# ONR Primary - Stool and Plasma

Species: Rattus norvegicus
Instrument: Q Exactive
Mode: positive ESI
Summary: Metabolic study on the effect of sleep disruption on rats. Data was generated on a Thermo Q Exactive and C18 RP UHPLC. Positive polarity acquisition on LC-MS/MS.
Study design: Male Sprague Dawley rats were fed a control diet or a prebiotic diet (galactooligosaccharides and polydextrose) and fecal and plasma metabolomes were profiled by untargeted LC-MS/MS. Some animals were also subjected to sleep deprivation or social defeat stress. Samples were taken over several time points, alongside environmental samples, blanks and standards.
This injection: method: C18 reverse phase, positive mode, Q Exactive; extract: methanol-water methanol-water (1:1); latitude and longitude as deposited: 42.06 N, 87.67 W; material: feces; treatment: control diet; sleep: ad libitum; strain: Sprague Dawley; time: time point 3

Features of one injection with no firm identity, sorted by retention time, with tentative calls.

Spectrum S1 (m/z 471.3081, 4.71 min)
109.1019(6) = C8H13+, 121.1012(5) = C9H13+, 135.1162(4) = C10H15+, 410.2720(3), 431.2763(15) = C24H40NaO5+ loss of C3H4, 471.3087(100) = C27H44NaO5+ (precursor)
Interpretation: Tentative composition C27H44NaO5+. (p = 0.79).
Structure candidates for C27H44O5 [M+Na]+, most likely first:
  CCCCCCCCCCCCCCCCOC(=O)C=Cc1cc(OC)c(O)c(OC)c1, p=7%
  CC(CCC(O)C(C)C(=O)O)C1CCC2C3C(O)C=C4CC(O)CCC4(C)C3CCC12C, p=3%
  other, p=90%

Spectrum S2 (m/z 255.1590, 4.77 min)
57.0707(8) = C4H9+, 95.0860(10) = C7H11+, 109.1020(21) = C8H13+, 130.0654(6), 135.1166(5) = C10H15+, 137.0962(9) = C9H13O+, 139.0756(15) = C8H11O2+, 149.1325(9) = C11H17+, 151.1481(13) = C11H19+, 167.1431(10) = C11H19O+ loss of C3H4O3, 191.1431(6) = C13H19O+ loss of CH2O2 + H2O, 195.1380(100) = C12H19O2+ loss of C2H4O2, 196.1413(7), 255.1565(5)
Interpretation: C14H23O4+; most likely C14H22O4 as [M+H]+. No structure assigned. (p = 0.88)

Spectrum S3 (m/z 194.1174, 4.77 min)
57.0707(4) = C4H9+, 58.0659(16) = C3H8N+, 81.0701(2), 95.0860(3) = C7H11+ loss of C4H5NO2, 107.0857(2), 109.1017(4) = C8H13+ loss of C3H3NO2, 111.0805(3) = C7H11O+ loss of C4H5NO, 135.0442(57) = C8H7O2+ loss of C3H9N, 135.1168(2) = C10H15+ loss of CHNO2, 136.0479(4), 139.0755(2), 149.1325(2), 167.1437(2), 194.1177(100) = C11H16NO2+ (precursor)
Interpretation: C11H16NO2+; most likely C11H16NO2 as [M]+. No structure assigned. (p = 0.80).
Structure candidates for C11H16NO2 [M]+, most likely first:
  (4-carboxyphenyl)methyl-trimethylazanium, C[N+](C)(C)Cc1ccc(C(=O)O)cc1, p=46%
  other, p=54%
